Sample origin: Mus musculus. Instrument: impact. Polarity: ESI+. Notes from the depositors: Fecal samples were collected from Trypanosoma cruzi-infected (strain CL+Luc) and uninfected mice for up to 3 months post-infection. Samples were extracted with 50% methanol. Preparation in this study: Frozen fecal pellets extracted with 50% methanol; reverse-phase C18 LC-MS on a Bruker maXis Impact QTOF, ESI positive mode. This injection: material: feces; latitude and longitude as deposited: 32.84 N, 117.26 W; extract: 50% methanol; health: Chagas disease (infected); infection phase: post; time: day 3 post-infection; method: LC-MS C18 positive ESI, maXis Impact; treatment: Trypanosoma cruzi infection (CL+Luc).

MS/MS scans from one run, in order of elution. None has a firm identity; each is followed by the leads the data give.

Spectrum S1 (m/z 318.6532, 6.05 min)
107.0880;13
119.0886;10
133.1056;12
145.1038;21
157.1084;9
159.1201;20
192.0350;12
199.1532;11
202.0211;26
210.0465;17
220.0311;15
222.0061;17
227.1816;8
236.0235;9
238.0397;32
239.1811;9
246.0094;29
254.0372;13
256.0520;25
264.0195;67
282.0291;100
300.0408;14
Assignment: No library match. No formula scored well.

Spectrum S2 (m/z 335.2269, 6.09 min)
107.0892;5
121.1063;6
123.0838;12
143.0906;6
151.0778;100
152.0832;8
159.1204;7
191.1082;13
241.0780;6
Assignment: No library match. Ranked ion formulas (unconfirmed): C17H35O4S+ (score 0.12, explains 56%).

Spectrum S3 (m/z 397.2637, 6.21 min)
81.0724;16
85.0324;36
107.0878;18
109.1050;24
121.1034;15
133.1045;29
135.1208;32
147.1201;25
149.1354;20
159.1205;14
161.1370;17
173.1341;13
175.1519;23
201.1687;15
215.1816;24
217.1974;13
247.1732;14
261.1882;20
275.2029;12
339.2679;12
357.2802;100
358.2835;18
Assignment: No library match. No formula scored well. Neutral losses: C6H12O6 to 217.1974.

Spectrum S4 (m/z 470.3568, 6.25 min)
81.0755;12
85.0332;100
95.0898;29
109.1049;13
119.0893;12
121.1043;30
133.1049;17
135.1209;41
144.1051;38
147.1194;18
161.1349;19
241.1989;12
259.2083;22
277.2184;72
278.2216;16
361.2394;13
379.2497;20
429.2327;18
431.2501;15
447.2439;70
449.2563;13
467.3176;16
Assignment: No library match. No formula scored well.

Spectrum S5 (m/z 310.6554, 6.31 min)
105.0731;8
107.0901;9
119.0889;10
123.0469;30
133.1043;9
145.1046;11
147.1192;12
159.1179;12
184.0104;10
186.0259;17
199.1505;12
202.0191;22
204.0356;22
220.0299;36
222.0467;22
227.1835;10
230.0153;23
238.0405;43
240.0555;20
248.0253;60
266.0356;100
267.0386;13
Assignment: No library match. No formula scored well.

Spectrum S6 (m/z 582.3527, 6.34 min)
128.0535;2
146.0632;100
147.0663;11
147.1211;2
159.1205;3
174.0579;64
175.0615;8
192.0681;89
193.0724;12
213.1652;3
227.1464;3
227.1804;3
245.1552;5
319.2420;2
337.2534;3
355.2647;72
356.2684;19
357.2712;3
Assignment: Tentative composition C30H50N3O6S+. What was isolated is the M+2 isotope of that ion. Estimated probability 0.55.

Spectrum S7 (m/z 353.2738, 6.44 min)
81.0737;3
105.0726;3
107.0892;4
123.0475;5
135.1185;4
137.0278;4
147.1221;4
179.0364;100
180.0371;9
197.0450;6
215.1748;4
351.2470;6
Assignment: Tentative composition C21H37O4+. A better scan would help confirm this.

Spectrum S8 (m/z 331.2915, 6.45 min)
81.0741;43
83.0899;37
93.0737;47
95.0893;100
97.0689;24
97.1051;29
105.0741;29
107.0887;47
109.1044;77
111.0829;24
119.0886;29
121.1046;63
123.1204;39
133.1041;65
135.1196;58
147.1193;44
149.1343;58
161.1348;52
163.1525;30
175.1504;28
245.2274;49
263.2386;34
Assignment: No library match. No formula scored well.

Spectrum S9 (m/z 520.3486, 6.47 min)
86.1006;3
104.1107;23
125.0030;5
184.0758;100
185.0788;6
258.1122;3
337.2761;3
502.3287;4 C26H49NO6P+ (H2O lost)
Assignment: Ion C26H51NO7P+, likely [M+H]+ of C26H50NO7P; structure open. Class: Glycerophospholipids. Estimated probability 0.98.

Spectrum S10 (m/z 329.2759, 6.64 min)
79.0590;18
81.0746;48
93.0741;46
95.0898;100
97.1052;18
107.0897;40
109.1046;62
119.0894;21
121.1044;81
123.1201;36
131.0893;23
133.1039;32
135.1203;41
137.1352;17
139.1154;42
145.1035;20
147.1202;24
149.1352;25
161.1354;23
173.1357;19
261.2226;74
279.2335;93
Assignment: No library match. No formula scored well.

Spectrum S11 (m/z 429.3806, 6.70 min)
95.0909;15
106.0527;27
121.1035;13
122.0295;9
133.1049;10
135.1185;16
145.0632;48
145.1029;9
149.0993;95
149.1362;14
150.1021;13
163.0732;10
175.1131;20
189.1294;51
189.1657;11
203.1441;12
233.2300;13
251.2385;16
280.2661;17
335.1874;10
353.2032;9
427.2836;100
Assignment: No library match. No formula scored well.

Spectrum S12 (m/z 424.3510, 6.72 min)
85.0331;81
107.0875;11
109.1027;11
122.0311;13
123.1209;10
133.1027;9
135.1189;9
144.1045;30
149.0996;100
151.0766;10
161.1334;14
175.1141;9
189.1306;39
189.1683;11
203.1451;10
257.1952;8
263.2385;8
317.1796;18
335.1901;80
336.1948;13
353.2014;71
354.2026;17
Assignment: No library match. No formula scored well.

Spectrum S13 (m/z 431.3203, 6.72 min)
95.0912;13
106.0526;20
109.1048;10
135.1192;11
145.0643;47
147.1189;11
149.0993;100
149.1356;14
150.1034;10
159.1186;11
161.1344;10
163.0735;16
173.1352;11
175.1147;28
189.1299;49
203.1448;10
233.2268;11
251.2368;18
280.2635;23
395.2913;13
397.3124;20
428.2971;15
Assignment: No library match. No formula scored well.

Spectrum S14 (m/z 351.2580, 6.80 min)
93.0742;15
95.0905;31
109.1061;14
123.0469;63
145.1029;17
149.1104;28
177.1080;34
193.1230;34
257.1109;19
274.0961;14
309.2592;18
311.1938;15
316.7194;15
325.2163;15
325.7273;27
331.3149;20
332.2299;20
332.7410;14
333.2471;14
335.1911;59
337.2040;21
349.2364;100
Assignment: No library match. No formula scored well. Neutral losses: H2O to 333.2471.

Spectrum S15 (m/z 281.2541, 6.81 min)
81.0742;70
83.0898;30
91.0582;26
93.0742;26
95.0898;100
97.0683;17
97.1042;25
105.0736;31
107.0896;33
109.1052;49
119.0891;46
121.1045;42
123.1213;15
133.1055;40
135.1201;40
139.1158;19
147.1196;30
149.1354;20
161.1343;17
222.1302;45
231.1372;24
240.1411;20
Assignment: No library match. No formula scored well.

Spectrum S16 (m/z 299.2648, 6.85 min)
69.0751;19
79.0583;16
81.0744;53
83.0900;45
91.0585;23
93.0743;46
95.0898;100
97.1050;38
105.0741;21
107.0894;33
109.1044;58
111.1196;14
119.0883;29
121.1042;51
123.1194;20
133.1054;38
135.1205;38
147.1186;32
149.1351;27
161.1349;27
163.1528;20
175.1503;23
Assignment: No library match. No formula scored well.

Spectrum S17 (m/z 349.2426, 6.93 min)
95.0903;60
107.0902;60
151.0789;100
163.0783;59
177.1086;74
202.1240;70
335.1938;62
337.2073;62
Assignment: Tentative composition C21H33O4+. A better scan would help confirm this.

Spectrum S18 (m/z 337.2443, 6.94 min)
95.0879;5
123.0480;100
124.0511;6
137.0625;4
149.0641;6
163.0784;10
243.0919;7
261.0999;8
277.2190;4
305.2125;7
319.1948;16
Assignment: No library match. Ranked ion formulas (unconfirmed): C17H37O4S+ (score 0.14, explains 54%).

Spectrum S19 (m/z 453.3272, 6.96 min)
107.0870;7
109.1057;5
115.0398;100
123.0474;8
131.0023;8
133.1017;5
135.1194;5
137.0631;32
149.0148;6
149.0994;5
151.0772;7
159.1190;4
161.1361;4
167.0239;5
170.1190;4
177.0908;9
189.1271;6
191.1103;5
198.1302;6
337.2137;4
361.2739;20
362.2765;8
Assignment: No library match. No formula scored well.

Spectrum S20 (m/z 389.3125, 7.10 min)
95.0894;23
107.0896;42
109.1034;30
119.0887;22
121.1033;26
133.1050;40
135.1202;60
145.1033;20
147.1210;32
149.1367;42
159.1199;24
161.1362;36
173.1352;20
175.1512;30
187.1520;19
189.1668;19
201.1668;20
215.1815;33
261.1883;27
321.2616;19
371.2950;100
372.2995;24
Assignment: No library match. No formula scored well.

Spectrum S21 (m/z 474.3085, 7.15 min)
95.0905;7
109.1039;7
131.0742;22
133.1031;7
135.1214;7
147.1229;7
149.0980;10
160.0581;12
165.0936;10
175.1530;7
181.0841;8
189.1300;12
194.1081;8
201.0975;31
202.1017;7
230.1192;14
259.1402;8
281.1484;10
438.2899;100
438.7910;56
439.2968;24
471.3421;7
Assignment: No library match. No formula scored well. Neutral losses: 2 H2O to 438.2899.

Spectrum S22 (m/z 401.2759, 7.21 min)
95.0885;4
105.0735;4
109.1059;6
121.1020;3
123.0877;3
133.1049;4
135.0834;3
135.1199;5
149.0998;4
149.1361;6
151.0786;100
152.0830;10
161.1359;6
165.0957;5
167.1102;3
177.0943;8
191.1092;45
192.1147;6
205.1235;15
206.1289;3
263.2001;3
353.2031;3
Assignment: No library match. Ranked ion formulas (unconfirmed): C22H41O4S+ (score 0.10, explains 75%).
